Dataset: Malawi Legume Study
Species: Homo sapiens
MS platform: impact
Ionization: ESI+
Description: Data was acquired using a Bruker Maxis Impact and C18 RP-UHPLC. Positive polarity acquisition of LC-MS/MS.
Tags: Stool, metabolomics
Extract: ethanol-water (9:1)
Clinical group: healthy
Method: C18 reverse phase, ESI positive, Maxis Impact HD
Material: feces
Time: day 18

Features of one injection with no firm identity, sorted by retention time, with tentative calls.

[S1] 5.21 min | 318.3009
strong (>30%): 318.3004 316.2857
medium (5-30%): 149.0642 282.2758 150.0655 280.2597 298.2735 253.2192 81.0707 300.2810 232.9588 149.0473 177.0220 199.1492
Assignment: Tentative composition C18H40NO3+.

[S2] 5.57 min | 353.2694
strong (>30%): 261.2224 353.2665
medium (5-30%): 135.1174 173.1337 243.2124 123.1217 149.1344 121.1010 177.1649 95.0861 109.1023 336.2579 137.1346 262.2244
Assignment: Peaks explained: 261.2224 C18H29O+, 135.1174 C10H15+. Tentatively the lipid MG 18:3 (C21H36O4, [M+H]+).

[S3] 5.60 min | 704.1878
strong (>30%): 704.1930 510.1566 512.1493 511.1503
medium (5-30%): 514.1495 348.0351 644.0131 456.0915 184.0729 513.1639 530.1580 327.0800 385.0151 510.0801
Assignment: Unassigned.

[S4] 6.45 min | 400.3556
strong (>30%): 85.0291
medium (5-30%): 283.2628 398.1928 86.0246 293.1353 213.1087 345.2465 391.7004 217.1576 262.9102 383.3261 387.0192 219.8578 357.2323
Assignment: Fragments with one fitting formula: 86.0246 C3H4NO2+, 85.0291 C4H5O2+. Ranked ion formulas (unconfirmed): C22H46N3O3+ 0.10.

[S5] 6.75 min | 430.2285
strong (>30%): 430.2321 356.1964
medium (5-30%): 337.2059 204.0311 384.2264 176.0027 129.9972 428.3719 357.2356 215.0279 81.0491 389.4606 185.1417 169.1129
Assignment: No annotation.

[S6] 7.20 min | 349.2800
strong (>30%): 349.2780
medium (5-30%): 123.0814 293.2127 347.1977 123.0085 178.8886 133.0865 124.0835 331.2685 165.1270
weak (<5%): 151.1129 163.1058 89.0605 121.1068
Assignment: Losses from the precursor: H2O to 331.2685. Fragments with one fitting formula: 123.0814 C8H11O+, 89.0605 C4H9O2+.

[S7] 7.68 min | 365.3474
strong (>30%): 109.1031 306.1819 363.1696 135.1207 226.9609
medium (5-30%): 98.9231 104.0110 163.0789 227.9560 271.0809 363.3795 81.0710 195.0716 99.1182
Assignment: Fragments with one fitting formula: 99.1182 C7H15+, 81.0710 C6H9+.

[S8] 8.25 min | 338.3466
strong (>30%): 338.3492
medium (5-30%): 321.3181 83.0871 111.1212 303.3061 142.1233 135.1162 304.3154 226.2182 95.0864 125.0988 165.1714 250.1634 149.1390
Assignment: Losses from the precursor: NH3 to 321.3181. Fragments with one fitting formula: 95.0864 C7H11+.

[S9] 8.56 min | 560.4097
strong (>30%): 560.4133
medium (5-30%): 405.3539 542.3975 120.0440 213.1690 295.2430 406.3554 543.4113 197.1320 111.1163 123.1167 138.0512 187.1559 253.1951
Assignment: Losses from the precursor: H2O to 542.3975. Tentative composition C37H54NO3+. A better scan would help confirm this.

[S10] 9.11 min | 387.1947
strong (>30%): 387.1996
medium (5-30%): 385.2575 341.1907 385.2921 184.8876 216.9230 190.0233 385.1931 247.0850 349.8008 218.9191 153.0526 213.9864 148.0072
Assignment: Losses from the precursor: CH2O2 to 341.1907.

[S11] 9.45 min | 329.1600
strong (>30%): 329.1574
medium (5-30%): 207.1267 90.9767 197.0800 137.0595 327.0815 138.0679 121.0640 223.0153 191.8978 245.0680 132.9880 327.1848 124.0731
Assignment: Unknown.

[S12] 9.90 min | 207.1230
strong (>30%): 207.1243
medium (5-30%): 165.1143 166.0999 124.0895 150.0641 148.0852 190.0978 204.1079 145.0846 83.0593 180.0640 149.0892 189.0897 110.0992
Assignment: The ion is C10H15N4O+. A better scan would help confirm this.

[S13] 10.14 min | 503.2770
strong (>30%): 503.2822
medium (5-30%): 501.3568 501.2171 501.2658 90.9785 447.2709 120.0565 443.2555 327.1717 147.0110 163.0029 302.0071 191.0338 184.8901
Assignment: Losses from the precursor: C2H4O2 to 443.2555.

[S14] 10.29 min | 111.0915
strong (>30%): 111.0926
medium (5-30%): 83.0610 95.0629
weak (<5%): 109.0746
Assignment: Losses from the precursor: C2H4 to 83.0610. The ion is C6H11N2+. A better scan would help confirm this.
